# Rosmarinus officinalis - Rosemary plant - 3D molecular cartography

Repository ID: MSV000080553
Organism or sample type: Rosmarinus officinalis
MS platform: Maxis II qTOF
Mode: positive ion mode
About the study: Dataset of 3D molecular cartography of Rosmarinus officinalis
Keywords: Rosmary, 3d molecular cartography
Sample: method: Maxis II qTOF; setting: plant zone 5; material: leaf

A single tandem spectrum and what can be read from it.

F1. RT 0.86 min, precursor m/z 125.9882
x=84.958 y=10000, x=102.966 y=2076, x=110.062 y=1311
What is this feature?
Likely inorganic or metal-containing ion. Estimated probability 0.80.
